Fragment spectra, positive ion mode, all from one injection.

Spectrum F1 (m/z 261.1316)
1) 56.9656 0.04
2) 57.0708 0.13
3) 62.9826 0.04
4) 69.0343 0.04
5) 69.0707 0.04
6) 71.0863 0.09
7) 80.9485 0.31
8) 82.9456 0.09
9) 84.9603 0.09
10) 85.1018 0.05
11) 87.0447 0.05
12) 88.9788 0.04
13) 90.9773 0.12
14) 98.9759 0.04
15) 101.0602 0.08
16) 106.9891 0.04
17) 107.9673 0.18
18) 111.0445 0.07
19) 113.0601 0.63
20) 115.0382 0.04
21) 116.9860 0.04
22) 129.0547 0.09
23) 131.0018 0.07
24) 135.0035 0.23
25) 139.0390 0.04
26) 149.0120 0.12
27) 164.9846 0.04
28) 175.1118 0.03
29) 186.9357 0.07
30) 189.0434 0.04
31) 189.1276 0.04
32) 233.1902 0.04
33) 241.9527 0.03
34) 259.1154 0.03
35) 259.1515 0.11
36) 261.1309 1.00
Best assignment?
Small ions: 85.1018 C6H13+, 71.0863 C5H11+, 69.0707 C5H9+, 69.0343 C4H5O+. No confident formula. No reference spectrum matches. Observed at 1.1 min.

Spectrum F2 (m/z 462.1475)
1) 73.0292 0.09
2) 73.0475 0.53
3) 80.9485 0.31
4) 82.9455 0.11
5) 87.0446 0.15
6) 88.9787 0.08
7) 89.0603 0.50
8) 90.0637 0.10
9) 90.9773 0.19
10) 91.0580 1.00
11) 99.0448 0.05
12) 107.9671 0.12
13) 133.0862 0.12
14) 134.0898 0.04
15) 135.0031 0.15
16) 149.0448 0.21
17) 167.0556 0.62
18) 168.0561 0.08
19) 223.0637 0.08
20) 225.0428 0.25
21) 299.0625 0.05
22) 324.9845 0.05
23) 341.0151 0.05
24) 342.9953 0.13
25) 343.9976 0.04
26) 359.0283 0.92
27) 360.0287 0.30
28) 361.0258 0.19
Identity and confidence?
Likely siloxane background ion. Estimated probability 0.95. Observed at 1.1 min.

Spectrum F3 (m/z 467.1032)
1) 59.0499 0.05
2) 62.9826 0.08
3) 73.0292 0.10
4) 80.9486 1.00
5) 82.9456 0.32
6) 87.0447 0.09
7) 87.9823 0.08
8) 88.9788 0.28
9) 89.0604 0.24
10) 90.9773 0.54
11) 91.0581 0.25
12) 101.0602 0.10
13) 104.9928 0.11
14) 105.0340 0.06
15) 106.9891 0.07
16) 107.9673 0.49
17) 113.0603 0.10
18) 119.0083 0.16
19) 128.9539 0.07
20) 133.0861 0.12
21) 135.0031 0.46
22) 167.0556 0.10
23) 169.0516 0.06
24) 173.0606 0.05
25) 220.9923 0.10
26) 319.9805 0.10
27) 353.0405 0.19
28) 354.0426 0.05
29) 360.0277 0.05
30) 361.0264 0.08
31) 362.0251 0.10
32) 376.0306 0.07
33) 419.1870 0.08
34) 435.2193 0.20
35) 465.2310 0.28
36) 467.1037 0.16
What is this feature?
Small ions: 169.0516 C9H5N4+, 113.0603 C6H9O2+, 101.0602 C5H9O2+, 89.0604 C4H9O2+, 87.0447 C4H7O2+, 73.0292 C3H5O2+, 59.0499 C3H7O+. Commonly read as 89.0604 (polyethylene glycol unit), though other structures fit. No confident formula. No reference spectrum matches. Observed at 1.2 min.

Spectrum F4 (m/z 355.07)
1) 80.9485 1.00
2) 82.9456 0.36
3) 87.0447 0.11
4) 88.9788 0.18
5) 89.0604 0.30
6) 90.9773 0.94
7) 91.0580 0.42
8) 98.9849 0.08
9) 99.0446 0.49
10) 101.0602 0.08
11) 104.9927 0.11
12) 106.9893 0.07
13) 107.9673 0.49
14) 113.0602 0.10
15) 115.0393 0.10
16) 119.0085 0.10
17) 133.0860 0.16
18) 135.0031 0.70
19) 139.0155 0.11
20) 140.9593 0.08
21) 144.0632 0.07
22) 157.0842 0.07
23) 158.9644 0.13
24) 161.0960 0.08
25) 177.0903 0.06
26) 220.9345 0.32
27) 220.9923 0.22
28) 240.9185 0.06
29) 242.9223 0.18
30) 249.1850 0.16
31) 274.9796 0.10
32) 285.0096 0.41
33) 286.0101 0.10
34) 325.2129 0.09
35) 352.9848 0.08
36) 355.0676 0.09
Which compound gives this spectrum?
Small ions: 115.0393 C5H7O3+, 113.0602 C6H9O2+, 101.0602 C5H9O2+, 99.0446 C5H7O2+, 89.0604 C4H9O2+, 87.0447 C4H7O2+. Commonly read as 89.0604 (polyethylene glycol unit), though other structures fit. No confident formula. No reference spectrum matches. Observed at 1.1 min.

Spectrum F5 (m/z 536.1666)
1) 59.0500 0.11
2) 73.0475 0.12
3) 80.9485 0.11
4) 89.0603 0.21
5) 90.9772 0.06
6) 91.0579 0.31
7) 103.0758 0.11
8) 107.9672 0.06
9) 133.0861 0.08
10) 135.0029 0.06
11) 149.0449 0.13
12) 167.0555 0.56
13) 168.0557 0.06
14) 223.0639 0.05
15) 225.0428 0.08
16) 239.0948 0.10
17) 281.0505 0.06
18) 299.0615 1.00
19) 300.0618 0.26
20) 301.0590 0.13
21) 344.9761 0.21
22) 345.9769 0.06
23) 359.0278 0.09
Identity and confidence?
Likely siloxane background ion. Estimated probability 0.95. Observed at 1.1 min.

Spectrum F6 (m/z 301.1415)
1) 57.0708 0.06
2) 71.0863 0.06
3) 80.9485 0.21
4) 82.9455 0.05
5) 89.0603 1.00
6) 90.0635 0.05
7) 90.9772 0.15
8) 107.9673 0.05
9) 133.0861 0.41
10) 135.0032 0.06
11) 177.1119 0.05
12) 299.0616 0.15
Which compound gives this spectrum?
Small ions: 89.0603 C4H9O2+, 71.0863 C5H11+, 57.0708 C4H9+. Commonly read as 89.0603 (polyethylene glycol unit), though other structures fit. No confident formula. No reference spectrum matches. Observed at 1.1 min.

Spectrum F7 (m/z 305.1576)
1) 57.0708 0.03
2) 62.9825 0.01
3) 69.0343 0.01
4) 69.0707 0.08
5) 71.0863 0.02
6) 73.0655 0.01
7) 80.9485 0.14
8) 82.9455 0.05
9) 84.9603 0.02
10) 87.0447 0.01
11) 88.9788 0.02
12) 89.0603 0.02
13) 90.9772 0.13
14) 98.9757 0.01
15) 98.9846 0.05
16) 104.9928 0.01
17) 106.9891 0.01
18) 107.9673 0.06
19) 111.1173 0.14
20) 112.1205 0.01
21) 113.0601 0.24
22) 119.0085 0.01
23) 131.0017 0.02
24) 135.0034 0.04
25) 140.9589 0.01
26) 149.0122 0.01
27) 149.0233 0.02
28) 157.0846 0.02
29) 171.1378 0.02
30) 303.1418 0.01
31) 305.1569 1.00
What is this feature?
Small ions: 113.0601 C6H9O2+, 111.1173 C8H15+, 89.0603 C4H9O2+, 73.0655 C4H9O+, 71.0863 C5H11+, 69.0707 C5H9+, 69.0343 C4H5O+, 57.0708 C4H9+. No confident formula. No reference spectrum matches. Observed at 1.1 min.

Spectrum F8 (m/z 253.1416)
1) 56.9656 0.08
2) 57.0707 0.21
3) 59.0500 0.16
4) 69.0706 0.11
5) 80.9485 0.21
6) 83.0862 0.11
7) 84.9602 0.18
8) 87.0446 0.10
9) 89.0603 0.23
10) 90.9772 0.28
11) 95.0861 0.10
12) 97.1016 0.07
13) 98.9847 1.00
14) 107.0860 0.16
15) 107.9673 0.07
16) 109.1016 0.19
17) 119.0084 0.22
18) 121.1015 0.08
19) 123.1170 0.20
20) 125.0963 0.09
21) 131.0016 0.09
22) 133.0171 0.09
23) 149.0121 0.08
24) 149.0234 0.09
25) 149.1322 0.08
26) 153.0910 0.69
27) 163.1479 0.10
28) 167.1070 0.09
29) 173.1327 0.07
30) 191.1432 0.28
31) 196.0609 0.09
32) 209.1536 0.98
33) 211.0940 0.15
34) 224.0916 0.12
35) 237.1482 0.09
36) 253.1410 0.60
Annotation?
Small ions: 123.1170 C9H15+, 109.1016 C8H13+, 97.1016 C7H13+, 95.0861 C7H11+, 89.0603 C4H9O2+, 87.0446 C4H7O2+, 83.0862 C6H11+, 69.0706 C5H9+, 59.0500 C3H7O+, 57.0707 C4H9+. Commonly read as 89.0603 (polyethylene glycol unit), though other structures fit. No confident formula. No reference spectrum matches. Observed at 1.0 min.

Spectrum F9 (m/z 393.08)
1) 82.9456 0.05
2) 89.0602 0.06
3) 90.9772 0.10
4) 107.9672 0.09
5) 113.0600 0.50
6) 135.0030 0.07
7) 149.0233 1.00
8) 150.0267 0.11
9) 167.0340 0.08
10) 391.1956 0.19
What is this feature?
Small ions: 113.0600 C6H9O2+, 89.0602 C4H9O2+. No confident formula. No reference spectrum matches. Observed at 1.3 min.

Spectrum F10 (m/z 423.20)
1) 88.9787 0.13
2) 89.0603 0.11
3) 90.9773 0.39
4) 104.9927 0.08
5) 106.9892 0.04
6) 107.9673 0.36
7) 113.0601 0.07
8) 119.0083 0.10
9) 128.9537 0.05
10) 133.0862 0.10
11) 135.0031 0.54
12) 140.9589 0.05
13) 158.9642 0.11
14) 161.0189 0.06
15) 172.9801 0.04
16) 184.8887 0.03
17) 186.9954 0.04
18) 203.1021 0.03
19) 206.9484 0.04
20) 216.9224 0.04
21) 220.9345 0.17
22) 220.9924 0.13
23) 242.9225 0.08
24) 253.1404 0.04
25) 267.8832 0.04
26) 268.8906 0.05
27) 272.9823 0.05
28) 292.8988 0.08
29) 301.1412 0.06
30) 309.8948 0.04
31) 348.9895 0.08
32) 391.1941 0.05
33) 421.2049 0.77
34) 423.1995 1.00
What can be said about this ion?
Small ions: 113.0601 C6H9O2+, 89.0603 C4H9O2+. No confident formula. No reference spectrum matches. Observed at 1.2 min.

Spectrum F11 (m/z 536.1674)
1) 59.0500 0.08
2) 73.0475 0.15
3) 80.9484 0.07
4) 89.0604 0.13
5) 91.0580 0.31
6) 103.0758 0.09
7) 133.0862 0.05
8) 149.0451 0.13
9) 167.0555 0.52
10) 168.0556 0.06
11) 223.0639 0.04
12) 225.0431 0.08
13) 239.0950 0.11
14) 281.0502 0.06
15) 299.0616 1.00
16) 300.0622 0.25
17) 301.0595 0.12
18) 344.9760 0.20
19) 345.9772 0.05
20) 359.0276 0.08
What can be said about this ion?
Likely siloxane background ion. Estimated probability 0.95. Observed at 1.4 min.

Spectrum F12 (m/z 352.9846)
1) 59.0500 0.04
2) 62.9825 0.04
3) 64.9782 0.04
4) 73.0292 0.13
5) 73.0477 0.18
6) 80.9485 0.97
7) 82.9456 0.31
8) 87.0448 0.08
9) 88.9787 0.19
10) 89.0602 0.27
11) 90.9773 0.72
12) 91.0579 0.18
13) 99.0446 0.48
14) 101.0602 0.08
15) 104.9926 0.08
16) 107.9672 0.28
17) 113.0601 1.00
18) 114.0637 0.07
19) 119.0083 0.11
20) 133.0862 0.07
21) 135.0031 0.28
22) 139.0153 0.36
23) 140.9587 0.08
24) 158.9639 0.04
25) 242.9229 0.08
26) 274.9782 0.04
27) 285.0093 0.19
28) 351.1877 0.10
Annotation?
Small ions: 113.0601 C6H9O2+, 101.0602 C5H9O2+, 99.0446 C5H7O2+, 89.0602 C4H9O2+, 87.0448 C4H7O2+, 73.0292 C3H5O2+. Commonly read as 89.0602 (polyethylene glycol unit), though other structures fit. No confident formula. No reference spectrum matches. Observed at 1.1 min.

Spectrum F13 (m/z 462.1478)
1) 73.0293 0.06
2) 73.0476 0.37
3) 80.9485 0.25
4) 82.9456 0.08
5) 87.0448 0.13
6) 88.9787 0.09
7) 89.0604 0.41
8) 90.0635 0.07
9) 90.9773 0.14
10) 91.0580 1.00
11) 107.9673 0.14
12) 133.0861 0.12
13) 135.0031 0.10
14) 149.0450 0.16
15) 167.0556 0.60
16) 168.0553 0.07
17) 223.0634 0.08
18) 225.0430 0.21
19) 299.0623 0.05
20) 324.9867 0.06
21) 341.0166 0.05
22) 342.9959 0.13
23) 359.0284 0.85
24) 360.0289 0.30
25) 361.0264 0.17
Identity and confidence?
Likely siloxane background ion. Estimated probability 0.95. Observed at 1.5 min.

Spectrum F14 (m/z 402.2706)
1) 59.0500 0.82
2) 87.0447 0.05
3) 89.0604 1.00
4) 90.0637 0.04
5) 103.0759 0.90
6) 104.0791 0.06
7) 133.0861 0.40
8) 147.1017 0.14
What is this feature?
Small ions: 103.0759 C5H11O2+, 89.0604 C4H9O2+, 59.0500 C3H7O+. Commonly read as 89.0604 (polyethylene glycol unit), though other structures fit. No confident formula. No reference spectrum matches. Observed at 1.2 min.

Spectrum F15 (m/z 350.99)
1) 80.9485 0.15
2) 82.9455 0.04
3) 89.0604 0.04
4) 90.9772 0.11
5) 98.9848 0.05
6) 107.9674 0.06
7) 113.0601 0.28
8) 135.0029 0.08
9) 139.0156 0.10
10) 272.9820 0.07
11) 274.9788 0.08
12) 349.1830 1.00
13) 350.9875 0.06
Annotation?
Likely inorganic or metal-containing ion. A better scan would help confirm this. Estimated probability 0.78. Observed at 1.0 min.

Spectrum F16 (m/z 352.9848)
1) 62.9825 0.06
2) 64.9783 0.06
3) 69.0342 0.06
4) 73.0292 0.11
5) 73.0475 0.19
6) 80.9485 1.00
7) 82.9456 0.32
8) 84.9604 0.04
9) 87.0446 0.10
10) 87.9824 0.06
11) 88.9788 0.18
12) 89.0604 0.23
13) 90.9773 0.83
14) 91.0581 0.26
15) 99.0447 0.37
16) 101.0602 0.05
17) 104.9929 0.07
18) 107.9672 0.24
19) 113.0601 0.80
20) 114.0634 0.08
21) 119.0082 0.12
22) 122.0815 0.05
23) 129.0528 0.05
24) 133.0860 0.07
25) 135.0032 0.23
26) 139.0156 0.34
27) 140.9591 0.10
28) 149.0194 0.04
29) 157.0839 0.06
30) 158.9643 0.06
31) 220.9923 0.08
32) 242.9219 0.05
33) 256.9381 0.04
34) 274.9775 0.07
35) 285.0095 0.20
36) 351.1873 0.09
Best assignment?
Small ions: 113.0601 C6H9O2+, 99.0447 C5H7O2+, 89.0604 C4H9O2+, 87.0446 C4H7O2+, 73.0292 C3H5O2+, 69.0342 C4H5O+. Commonly read as 89.0604 (polyethylene glycol unit), though other structures fit. No confident formula. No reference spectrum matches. Observed at 1.4 min.

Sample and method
Organism or sample type: Theonella swinhoei
Acquired on: Q Exactive
Preparation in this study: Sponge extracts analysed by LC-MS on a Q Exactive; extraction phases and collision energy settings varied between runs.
Study: Theonella swinhoei (white chemotype)
Accession: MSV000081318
